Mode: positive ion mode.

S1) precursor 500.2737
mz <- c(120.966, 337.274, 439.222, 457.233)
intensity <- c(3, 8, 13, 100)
ann <- c(NA, "C21H37O3+", "C21H37NaO6P+", "C21H39NaO7P+")
Interpretation: A weak lead: LPE 18:2, C23H44NO7P, [M+Na]+. Confidence 0.53. Eluted at 7.0 min.

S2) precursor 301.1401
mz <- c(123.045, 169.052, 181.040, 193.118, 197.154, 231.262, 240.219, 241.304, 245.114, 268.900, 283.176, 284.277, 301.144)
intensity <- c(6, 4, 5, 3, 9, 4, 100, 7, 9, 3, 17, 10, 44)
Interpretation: Composition C16H22NaO4+; not identified further. Another ion of the same compound would help confirm this. Eluted at 7.1 min.

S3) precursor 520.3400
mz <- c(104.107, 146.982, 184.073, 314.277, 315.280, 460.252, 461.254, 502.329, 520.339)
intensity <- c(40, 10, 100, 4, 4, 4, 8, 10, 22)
ann <- c("C5H14NO+", NA, "C5H15NO4P+", NA, NA, NA, NA, "C26H49NO6P+", "C26H51NO7P+ precursor")
Interpretation: A weak lead: LPC 18:2, C26H50NO7P, [M+H]+. Confidence 0.53. Eluted at 7.3 min.

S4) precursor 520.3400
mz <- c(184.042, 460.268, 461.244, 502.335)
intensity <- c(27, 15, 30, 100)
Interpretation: Best ion formula, uncertain: C26H51NO7P+. A better scan would help confirm this. Eluted at 7.3 min.

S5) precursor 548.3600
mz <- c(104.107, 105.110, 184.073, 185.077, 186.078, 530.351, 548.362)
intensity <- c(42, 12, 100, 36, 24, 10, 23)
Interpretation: A weak lead: LPC 20:3, C28H52NO7P, [M+H]+. What was isolated is the M+2 isotope of that ion. Confidence 0.57. Eluted at 7.3 min.

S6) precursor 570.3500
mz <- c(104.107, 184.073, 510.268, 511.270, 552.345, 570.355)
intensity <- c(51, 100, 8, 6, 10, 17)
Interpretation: Fragments with one fitting formula: 104.107 C5H14NO+. Often a marker: 104.107 (choline); isomers are possible. Candidate ion formulas, none certain: C30H49N3NaO6+, score 0.21. Eluted at 7.3 min.

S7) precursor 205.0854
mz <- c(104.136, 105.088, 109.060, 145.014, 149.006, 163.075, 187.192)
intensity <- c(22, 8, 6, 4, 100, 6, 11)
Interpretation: Composition C12H13O3+; not identified further. A better scan would help confirm this. Some main peaks are unassigned, so the spectrum may be mixed. Eluted at 7.3 min.

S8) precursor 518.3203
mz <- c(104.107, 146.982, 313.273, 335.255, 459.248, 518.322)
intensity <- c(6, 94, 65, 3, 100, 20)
ann <- c("C5H14NO+", "C2H5NaO4P+", "C19H37O3+", NA, "C21H41NaO7P+", "C24H50NNaO7P+ precursor")
Interpretation: A weak lead: LPC 16:0, C24H50NO7P, [M+Na]+. Confidence 0.64. Eluted at 7.3 min.

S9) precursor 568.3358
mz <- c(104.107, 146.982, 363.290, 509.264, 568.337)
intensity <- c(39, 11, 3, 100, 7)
ann <- c("C5H14NO+", "C2H5NaO4P+", NA, "C25H43NaO7P+", "C28H52NNaO7P+ precursor")
Interpretation: C28H52NNaO7P+; most likely C28H52NO7P as [M+Na]+. No structure assigned. Likely class: Glycerophospholipids. Confidence 0.93. Eluted at 7.4 min.

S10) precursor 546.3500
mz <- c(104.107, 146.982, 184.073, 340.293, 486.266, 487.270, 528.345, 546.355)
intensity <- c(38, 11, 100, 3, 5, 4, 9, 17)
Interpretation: Fragments with one fitting formula: 104.107 C5H14NO+. Often a marker: 104.107 (choline); isomers are possible. Candidate ion formulas, none certain: C26H54NNaO7P+, score 0.39. Eluted at 7.5 min.

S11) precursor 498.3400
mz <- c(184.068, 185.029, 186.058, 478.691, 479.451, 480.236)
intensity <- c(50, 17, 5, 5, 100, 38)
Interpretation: Best ion formula, uncertain: C27H48NO7+. A better scan would help confirm this. Some main peaks are unassigned, so the spectrum may be mixed. Eluted at 7.5 min.

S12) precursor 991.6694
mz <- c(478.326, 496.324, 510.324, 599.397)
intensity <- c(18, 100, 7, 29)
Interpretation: Composition C48H101N2O14P2+; not identified further. A better scan would help confirm this. Confidence 0.95. Eluted at 7.5 min.

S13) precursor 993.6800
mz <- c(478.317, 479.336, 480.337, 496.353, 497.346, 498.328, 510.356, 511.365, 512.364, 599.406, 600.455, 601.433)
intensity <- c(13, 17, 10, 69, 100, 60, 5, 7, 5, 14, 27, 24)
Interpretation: Best ion formula, uncertain: C48H101N2O14P2+. What was isolated is the M+2 isotope of that ion. Confidence 0.50. Eluted at 7.5 min.

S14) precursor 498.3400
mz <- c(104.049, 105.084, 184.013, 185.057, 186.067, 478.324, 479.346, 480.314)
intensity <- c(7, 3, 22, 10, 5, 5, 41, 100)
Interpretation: Best ion formula, uncertain: C27H48NO7+. A better scan would help confirm this. Some main peaks are unassigned, so the spectrum may be mixed. Eluted at 7.6 min.

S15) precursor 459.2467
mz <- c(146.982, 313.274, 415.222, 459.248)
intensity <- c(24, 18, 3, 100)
ann <- c("C2H5NaO4P+", "C19H37O3+", "C19H37NaO6P+", "C21H41NaO7P+ precursor")
Interpretation: [M+Na]+ of C21H41O7P; a weak lead is C=COP(=O)(O)OCC(O)COC(=O)CCCCCCCCCCCCCCC or something close to it. Confidence 0.51. Eluted at 7.6 min.
Possible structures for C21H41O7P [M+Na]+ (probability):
- 25% C=COP(=O)(O)OCC(O)COC(=O)CCCCCCCCCCCCCCC
- 10% CCCCCCCCCCCCCCCC(=O)OCC(O)COP1(=O)OCCO1 (in silico)
- 65% none of these

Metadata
Acquired on: LTQ Velos ETD
Study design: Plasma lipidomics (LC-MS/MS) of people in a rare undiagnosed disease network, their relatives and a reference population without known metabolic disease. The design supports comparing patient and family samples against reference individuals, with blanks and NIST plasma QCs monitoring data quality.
Method: LC-MS/MS lipidomics positive mode
Run type: pooled QC
Title: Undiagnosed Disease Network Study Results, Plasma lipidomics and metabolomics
